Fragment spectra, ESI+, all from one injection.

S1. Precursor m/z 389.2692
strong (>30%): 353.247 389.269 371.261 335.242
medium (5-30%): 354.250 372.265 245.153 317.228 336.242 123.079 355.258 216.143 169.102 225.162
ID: Ion C24H37O4+, likely [M+H]+ of C24H36O4; structure open. Retention 4.5 min.

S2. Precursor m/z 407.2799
strong (>30%): 353.248 [C24H33O2+ loss of 3 H2O] 389.268 [C24H37O4+ loss of H2O] 371.259 [C24H35O3+ loss of 2 H2O] 243.139
medium (5-30%): 354.251 407.281 [C24H39O5+ precursor] 197.134 307.248 [C16H35O5+] 213.163 [C16H21+] 335.237 [C24H31O+ loss of H8O4] 308.250 [C23H32+•] 390.272 372.255 244.142
ID: [M+H]+ of C24H38O5; best candidate, uncertain: 3-alpha-7-beta-12-keto, CC(CCC(=O)O)C1CCC2C3C(O)CC4CC(O)CCC4(C)C3CC(=O)C12C. Class: Steroids and steroid derivatives. (p = 0.56). Retention 4.5 min.
Chance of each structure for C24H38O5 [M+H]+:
3-alpha-7-beta-12-keto, CC(CCC(=O)O)C1CCC2C3C(O)CC4CC(O)CCC4(C)C3CC(=O)C12C (0.56)
3alpha,12beta-Dihydroxy-11-oxo-5beta-cholan-24-oic Acid, CC(CCC(=O)O)C1CCC2C3CCC4CC(O)CCC4(C)C3C(=O)C(O)C12C (0.05)
CC(CCC(=O)O)C1CC(=O)C2C3CCC4CC(O)CCC4(C)C3CC(O)C12C (0.04)
other (0.35)

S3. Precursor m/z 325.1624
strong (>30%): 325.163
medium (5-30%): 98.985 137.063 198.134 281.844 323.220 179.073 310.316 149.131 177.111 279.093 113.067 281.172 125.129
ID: Ion formula probably C15H26NaO6+. A better scan would help confirm this. Retention 5.0 min.

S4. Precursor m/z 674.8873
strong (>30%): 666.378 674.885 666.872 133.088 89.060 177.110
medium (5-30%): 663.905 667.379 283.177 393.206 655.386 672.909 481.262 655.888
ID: Fragments with one fitting formula: 89.060 C4H9O2+. No formula scored well. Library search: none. Retention 3.6 min.

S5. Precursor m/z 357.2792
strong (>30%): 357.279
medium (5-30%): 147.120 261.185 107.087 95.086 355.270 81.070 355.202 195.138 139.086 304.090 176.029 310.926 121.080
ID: Ion formula probably C24H37O2+. Retention 4.2 min.

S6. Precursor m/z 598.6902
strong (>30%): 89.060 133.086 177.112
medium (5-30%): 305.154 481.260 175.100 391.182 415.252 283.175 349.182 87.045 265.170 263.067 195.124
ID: Fragments with one fitting formula: 89.060 C4H9O2+, 87.045 C4H7O2+. No formula scored well. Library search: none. Retention 3.9 min.

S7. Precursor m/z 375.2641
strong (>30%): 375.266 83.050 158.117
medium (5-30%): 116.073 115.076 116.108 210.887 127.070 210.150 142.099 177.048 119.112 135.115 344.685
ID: Fragments with one fitting formula: 115.076 C6H11O2+. No formula scored well. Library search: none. Retention 3.9 min.

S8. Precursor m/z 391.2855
strong (>30%): 355.264 [C24H35O2+ loss of 2 H2O]
medium (5-30%): 373.275 [C24H37O3+ loss of H2O] 356.263 213.162 241.198 259.166 337.248 185.130 119.086 227.181 391.284 [C24H39O4+ precursor] 159.118
weak (<5%): 183.117 [C14H15+] 189.162
ID: Composition C24H39O4+; not identified further. A better scan would help confirm this. (p = 0.97). Retention 4.8 min.

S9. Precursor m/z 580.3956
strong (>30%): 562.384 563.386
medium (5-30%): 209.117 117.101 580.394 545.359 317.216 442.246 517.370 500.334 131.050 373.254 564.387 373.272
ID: Precursor loses H2O to 562.384. No formula scored well. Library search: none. Retention 4.6 min.

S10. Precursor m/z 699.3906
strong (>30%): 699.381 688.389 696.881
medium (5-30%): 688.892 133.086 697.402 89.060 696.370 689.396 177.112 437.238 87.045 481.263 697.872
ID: Fragments with one fitting formula: 133.086 C6H13O3+, 89.060 C4H9O2+, 87.045 C4H7O2+. No formula scored well. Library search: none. Retention 3.6 min.

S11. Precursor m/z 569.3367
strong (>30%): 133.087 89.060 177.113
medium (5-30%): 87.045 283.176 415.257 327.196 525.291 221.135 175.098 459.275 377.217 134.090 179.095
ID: Fragments with one fitting formula: 133.087 C6H13O3+, 89.060 C4H9O2+, 87.045 C4H7O2+. No formula scored well. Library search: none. Retention 3.8 min.

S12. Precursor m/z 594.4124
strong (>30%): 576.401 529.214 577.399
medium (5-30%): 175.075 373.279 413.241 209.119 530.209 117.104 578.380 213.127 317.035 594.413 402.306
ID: Precursor loses H2O to 576.401. No formula scored well. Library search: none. Retention 4.6 min.

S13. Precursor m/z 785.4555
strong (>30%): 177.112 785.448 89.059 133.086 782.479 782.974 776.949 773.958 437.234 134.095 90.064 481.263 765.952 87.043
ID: Fragments with one fitting formula: 89.059 C4H9O2+, 87.043 C4H7O2+. No formula scored well. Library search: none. Retention 3.8 min.

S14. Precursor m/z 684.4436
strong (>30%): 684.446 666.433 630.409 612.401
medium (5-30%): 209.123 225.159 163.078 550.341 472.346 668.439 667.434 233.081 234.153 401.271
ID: Precursor loses H2O to 666.433, 3 H2O to 630.409. No formula scored well. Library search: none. Retention 4.2 min.

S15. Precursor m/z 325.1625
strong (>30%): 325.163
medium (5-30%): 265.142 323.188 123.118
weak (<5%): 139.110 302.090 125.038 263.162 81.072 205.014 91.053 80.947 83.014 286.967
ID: Ion formula probably C15H26NaO6+. A better scan would help confirm this. Retention 5.1 min.

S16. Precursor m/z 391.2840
strong (>30%): 355.262 [C24H35O2+ loss of 2 H2O] 356.265
medium (5-30%): 373.273 [C24H37O3+ loss of H2O] 213.162 [C16H21+] 374.278 147.119 175.150 159.113 161.135 227.143 171.117 [C13H15+] 193.121 [C12H17O2+] 229.159 [C16H21O+]
weak (<5%): 197.137
ID: Ion C24H39O4+, likely [M+H]+ of C24H38O4; structure open. A better scan would help confirm this. (p = 0.84). Retention 4.8 min.

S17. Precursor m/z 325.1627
strong (>30%): 325.162 [C15H26NaO6+ precursor]
medium (5-30%): 265.139 [C13H22NaO4+ loss of C2H4O2] 123.117 [C9H15+]
weak (<5%): 323.180 243.160 [C13H23O4+ loss of C2H3NaO2] 271.908 183.135 [C9H20NaO2+] 170.126 243.035 152.045 280.087 124.123 161.062 173.152
ID: Ion formula probably C15H26NaO6+. (p = 0.55). Retention 5.1 min.

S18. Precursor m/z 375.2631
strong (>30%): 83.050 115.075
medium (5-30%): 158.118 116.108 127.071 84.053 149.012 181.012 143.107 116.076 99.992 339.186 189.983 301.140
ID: Fragments with one fitting formula: 143.107 C8H15O2+, 83.050 C5H7O+. No formula scored well. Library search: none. Retention 3.8 min.

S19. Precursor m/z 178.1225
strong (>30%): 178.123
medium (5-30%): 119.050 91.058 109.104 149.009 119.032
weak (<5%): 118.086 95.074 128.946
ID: Ion formula probably C11H16NO+. A better scan would help confirm this. Retention 5.0 min.

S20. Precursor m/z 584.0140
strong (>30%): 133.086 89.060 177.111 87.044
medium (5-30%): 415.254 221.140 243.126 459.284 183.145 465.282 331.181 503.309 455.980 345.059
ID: Fragments with one fitting formula: 133.086 C6H13O3+, 89.060 C4H9O2+, 87.044 C4H7O2+. No formula scored well. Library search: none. Retention 3.9 min.

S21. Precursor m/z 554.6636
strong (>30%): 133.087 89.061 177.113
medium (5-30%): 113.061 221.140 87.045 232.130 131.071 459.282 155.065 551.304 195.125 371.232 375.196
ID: Fragments with one fitting formula: 133.087 C6H13O3+, 131.071 C6H11O3+. No formula scored well. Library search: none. Retention 3.8 min.

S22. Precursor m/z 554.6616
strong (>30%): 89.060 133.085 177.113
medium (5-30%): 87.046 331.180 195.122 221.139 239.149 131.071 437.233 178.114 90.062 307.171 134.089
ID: Fragments with one fitting formula: 89.060 C4H9O2+. No formula scored well. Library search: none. Retention 3.8 min.

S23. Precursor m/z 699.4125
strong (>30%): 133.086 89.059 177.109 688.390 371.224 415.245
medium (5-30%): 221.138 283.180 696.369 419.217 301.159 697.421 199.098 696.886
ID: Fragments with one fitting formula: 133.086 C6H13O3+, 89.059 C4H9O2+. No formula scored well. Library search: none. Retention 3.7 min.

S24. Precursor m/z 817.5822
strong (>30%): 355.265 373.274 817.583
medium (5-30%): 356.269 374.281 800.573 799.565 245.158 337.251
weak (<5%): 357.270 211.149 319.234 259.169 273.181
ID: Composition C48H81O10+; not identified further. A better scan would help confirm this. Retention 4.8 min.

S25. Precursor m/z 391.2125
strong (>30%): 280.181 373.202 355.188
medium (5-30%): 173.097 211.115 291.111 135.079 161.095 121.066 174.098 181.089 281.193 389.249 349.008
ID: Ion formula probably C22H31O6+. Retention 4.0 min.

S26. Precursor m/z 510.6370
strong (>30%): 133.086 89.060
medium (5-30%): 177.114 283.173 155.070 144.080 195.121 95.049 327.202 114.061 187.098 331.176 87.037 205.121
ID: Fragments with one fitting formula: 155.070 C8H11O3+, 144.080 C10H10N+, 133.086 C6H13O3+, 89.060 C4H9O2+. No formula scored well. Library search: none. Retention 3.8 min.

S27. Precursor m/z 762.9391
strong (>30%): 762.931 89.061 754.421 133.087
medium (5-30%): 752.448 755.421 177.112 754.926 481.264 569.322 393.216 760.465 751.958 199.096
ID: Fragments with one fitting formula: 133.087 C6H13O3+. No formula scored well. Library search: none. Retention 3.7 min.

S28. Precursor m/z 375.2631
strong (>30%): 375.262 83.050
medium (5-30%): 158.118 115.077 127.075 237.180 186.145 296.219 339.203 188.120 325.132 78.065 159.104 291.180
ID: Fragments with one fitting formula: 158.118 C8H16NO2+. No formula scored well. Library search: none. Retention 3.9 min.

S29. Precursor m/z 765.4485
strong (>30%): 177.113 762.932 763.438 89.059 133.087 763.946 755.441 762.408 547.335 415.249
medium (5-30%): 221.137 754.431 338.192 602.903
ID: Fragments with one fitting formula: 89.059 C4H9O2+. No formula scored well. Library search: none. Retention 3.8 min.

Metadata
Organism: Homo sapiens
Acquired on: maXis impact HD
Material: stool (fecal swab)
Method: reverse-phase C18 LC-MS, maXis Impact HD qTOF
Extract: 90% ethanol-water
Dataset: American Gut Phase 1 - Metabolomics
